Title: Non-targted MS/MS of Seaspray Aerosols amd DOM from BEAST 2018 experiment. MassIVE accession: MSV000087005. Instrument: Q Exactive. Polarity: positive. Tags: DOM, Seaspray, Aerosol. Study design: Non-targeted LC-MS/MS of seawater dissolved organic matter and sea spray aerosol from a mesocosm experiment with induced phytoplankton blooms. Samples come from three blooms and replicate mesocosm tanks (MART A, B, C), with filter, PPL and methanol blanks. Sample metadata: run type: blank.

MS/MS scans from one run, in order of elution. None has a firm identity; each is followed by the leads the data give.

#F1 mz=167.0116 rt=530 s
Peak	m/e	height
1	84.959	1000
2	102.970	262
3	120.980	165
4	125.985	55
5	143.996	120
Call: Reads as inorganic or metal-containing ion.

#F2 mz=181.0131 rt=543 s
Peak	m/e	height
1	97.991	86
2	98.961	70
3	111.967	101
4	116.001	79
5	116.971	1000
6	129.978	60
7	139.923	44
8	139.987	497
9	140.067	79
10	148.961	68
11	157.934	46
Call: Reads as inorganic or metal-containing ion.

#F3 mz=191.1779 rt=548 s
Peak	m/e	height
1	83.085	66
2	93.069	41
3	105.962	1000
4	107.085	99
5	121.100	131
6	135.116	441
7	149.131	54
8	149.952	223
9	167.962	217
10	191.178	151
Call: The ion is C14H23+. A better scan would help confirm this. Much of the strong signal is not assigned to this ion.

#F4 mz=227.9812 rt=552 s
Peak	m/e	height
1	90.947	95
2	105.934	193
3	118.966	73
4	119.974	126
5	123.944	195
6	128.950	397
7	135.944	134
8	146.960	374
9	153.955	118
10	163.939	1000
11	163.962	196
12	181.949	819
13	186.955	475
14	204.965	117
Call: Reads as inorganic or metal-containing ion.

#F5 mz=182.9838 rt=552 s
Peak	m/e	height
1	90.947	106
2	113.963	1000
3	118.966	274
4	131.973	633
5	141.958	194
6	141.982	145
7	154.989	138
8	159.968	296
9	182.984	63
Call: Reads as inorganic or metal-containing ion. A better scan would help confirm this.

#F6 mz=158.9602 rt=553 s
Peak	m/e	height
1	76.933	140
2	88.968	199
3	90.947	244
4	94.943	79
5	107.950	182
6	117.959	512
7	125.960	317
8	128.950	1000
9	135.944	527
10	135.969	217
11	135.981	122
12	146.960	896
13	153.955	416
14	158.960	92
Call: Reads as inorganic or metal-containing ion.

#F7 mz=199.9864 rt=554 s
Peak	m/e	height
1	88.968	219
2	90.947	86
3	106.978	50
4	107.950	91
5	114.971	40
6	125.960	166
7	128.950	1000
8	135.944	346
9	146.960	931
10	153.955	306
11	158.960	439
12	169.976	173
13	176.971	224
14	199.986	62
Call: Reads as inorganic or metal-containing ion.

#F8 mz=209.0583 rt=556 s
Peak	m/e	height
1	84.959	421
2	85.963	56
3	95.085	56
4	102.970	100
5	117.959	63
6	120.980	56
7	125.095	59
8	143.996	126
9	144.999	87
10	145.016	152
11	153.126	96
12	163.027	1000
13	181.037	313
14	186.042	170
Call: No annotation.

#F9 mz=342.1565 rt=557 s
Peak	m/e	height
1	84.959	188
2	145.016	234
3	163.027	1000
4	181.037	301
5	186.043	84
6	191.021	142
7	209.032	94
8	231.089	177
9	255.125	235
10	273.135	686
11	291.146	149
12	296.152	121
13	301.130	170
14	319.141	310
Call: Reads as metal adduct ion.

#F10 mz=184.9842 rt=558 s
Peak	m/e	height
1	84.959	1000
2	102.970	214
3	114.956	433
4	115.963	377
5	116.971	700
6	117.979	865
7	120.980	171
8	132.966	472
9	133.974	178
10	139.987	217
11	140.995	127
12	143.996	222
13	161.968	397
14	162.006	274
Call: Reads as inorganic or metal-containing ion.

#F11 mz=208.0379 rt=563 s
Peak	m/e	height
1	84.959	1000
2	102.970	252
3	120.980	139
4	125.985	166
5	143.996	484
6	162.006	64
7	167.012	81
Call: Reads as calcium adduct ion (CaC7H10N3O2+).

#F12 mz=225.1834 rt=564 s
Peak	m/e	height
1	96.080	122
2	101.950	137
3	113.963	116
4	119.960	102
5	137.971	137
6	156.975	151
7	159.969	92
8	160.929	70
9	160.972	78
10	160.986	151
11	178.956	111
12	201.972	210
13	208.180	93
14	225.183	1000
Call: Ion formula probably C14H25O2+. Another ion of the same compound would help confirm this. Much of the strong signal is not assigned to this ion.

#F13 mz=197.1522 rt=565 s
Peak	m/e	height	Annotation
1	83.085	50	C6H11+
2	95.085	117	C7H11+
3	99.043	202	C5H7O2+ (loss of C7H14)
4	107.085	100	C8H11+ (loss of C4H10O2)
5	109.100	63	C8H13+ (loss of C4H8O2)
6	111.958	67
7	113.963	64
8	123.080	111	C8H11O+ (loss of C4H10O)
9	127.075	86	C7H11O2+ (loss of C5H10)
10	133.100	109	C10H13+ (loss of C2H8O2)
11	135.116	141	C10H15+ (loss of C2H6O2)
12	161.095	81
13	179.105	325
14	197.152	1000	C12H21O2+ precursor
Call: The ion is C12H21O2+.

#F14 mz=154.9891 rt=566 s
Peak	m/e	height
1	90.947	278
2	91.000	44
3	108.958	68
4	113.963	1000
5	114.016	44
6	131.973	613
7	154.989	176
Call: Reads as iron adduct ion (FeC4H7N2O+).

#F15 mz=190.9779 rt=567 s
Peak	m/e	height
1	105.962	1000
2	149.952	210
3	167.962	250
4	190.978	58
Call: Reads as inorganic or metal-containing ion.
